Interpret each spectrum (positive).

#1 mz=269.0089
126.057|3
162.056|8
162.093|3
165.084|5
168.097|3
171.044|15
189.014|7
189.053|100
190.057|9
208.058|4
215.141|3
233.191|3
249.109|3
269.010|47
[M+Na]+ of C9H10O6S, probably 3-(3-Hydroxyphenyl)propionic acid sulfate, O=C(O)CCc1cccc(OS(=O)(=O)O)c1. This ion alone may not settle the call. Estimated probability 0.70. Retention time: 3.0 min.
Peak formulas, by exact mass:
  269.010 = C9H10NaO6S+ (precursor)
  189.053 = C9H10NaO3+ (SO3 lost)

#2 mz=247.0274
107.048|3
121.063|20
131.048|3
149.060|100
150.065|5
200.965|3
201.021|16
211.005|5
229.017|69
[M+H]+ of C9H10O6S, probably 3-(3-Hydroxyphenyl)propionic acid sulfate, O=C(O)CCc1cccc(OS(=O)(=O)O)c1. Estimated probability 0.75. Retention time: 3.0 min.
Peak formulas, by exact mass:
  229.017 = C9H9O5S+ (H2O lost)
  211.005 = C9H7O4S+ (2 H2O lost)
  201.021 = C8H9O4S+ (CH2O2 lost)
  149.060 = C9H9O2+ (*c1cccc(CCC(=O)O)c1)
Candidates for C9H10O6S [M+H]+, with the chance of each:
  3-(3-Hydroxyphenyl)propionic acid sulfate, O=C(O)CCc1cccc(OS(=O)(=O)O)c1: 0.75
  other: 0.25

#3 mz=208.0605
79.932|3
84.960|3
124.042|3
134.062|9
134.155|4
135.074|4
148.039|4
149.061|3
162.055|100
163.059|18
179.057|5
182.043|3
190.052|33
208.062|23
Likely formula C10H9NO4 ([M+H]+, ion C10H10NO4+). This scan alone may not settle the call. Estimated probability 0.85. Retention time: 3.0 min.
Peak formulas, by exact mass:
  208.062 = C10H10NO4+ (precursor)
  162.055 = C9H8NO2+ (CH2O2 lost)
  148.039 = C8H6NO2+ (C2H4O2 lost)

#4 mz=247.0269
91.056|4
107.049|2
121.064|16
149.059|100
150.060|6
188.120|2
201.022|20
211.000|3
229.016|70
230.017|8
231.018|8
[M+H]+ of C9H10O6S, probably 3-(3-Hydroxyphenyl)propionic acid sulfate, O=C(O)CCc1cccc(OS(=O)(=O)O)c1. Estimated probability 0.75. Retention time: 3.1 min.
Peak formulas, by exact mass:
  229.016 = C9H9O5S+ (H2O lost)
  201.022 = C8H9O4S+ (CH2O2 lost)
  149.059 = C9H9O2+ (*c1cccc(CCC(=O)O)c1)
  121.064 = C8H9O+ (CH2O5S lost)
Candidates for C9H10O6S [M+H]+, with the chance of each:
  3-(3-Hydroxyphenyl)propionic acid sulfate, O=C(O)CCc1cccc(OS(=O)(=O)O)c1: 0.75
  other: 0.25

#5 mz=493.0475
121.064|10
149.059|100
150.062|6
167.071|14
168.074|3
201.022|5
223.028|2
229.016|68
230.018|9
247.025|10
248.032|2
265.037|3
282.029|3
Ion formula probably C18H21O12S2+. Estimated probability 0.81. Retention time: 3.1 min.
Peak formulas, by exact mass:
  201.022 = C8H9O4S+
  167.071 = C9H11O3+
  149.059 = C9H9O2+
  121.064 = C8H9O+

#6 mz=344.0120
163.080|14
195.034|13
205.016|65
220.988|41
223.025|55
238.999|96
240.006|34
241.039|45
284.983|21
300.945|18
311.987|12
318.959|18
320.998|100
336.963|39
Mass differences fit CH4O to 311.987. Retention time: 3.1 min.

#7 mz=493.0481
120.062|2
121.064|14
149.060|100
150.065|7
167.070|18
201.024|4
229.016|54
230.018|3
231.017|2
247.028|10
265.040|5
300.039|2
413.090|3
Ion formula probably C18H21O12S2+. Estimated probability 0.81. Retention time: 3.1 min.
Peak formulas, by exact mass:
  247.028 = C9H11O6S+
  167.070 = C9H11O3+
  149.060 = C9H9O2+
  121.064 = C8H9O+

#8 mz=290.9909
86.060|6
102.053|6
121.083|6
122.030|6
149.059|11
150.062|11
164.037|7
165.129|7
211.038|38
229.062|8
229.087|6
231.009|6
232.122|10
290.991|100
Unassigned. Retention time: 3.1 min.

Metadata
Source: Mus musculus
Acquired on: maXis
Treatment: poly I:C, Streptococcus
Material: urine
Project: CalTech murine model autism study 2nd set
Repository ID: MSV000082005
